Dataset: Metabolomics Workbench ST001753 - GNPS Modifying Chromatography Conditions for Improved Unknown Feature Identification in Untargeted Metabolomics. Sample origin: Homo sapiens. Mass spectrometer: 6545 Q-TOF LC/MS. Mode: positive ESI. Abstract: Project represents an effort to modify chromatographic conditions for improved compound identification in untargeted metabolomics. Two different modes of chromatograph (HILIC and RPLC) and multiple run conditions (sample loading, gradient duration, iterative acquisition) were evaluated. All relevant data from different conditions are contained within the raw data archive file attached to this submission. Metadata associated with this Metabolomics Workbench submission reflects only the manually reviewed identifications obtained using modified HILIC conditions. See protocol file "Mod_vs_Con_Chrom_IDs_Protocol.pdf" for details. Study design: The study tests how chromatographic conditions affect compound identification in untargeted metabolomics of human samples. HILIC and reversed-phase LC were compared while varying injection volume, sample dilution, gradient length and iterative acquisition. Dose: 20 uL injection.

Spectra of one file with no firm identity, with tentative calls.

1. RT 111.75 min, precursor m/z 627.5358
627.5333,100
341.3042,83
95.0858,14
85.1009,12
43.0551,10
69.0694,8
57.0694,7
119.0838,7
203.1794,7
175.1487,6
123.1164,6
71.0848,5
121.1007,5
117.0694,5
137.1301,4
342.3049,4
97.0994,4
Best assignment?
Best ion formula, uncertain: C41H71O4+.
Peak formulas, by exact mass: 627.5333 C41H71O4+ precursor; 341.3042 C21H41O3+; 203.1794 C15H23+; 175.1487 C13H19+; 123.1164 C9H15+; 121.1007 C9H13+; 117.0694 C9H9+; 95.0858 C7H11+; 85.1009 C6H13+; 71.0848 C5H11+; 69.0694 C5H9+; 57.0694 C4H9+; 43.0551 C3H7+

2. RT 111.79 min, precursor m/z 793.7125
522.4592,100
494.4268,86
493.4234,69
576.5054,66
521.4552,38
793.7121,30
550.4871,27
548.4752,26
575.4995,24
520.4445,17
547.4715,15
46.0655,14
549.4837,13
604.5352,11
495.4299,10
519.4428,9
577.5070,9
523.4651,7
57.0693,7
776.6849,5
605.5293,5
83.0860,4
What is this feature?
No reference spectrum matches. No confident formula. Low-mass fragments fit 57.0693 C4H9+, 46.0655 C2H8N+.

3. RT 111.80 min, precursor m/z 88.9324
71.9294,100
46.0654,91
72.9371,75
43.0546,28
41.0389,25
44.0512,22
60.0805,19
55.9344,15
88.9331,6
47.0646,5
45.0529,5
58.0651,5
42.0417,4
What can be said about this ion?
Probably not a sample metabolite as such: iron adduct ion, FeHO2+.
